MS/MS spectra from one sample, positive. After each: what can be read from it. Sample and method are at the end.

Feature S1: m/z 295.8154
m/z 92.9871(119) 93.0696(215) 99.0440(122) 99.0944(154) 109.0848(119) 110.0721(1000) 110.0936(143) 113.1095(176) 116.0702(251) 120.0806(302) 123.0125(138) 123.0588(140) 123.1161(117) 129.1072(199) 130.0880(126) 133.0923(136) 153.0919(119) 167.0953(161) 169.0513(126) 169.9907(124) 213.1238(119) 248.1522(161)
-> No annotation. Eluted at 5.4 min.

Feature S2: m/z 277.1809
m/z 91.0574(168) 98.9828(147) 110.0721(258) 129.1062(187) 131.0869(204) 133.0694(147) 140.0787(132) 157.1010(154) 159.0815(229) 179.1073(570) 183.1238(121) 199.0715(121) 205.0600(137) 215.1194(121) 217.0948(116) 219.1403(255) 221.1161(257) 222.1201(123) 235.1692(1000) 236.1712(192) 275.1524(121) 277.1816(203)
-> Ion formula probably C17H25O3+. Much of the strong signal is not assigned to this ion. Eluted at 5.5 min.

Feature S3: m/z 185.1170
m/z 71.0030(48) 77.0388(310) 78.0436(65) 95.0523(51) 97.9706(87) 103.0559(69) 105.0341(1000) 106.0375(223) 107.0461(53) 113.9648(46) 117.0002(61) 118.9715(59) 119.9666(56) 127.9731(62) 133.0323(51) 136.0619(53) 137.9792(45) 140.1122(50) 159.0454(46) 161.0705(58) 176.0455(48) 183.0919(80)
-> Ion formula probably C10H17O3+. Eluted at 5.8 min.
Annotated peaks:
  77.0388 C6H5+
  103.0559 C8H7+
  105.0341 C7H5O+

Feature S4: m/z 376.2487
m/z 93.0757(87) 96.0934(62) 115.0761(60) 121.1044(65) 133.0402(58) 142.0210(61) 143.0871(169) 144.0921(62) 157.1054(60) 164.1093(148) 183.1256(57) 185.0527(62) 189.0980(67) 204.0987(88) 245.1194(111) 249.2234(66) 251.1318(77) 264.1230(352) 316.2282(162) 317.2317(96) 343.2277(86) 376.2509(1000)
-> Ion formula probably C22H34NO4+. Eluted at 7.6 min.

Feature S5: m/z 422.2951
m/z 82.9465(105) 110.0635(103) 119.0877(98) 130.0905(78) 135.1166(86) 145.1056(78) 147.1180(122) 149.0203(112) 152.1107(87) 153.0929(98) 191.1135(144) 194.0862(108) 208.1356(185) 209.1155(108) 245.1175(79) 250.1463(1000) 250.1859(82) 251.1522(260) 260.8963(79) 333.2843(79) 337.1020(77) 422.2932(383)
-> Ion formula probably C24H40NO5+. A better scan would help confirm this. Eluted at 7.8 min.
Annotated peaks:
  135.1166 C10H15+
  147.1180 C11H15+
  153.0929 C9H13O2+
  208.1356 C12H18NO2+
  209.1155 C12H17O3+
  250.1463 C14H20NO3+
  422.2932 C24H40NO5+ (precursor)

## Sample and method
Source given for the study: environmental samples
Instrument: maXis
Preparation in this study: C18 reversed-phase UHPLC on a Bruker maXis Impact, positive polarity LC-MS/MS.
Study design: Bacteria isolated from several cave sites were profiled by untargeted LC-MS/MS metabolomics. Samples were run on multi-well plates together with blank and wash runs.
Setting: cave
Material: bacterial isolate
Title: Cave Bacteria Metabolic Profiling
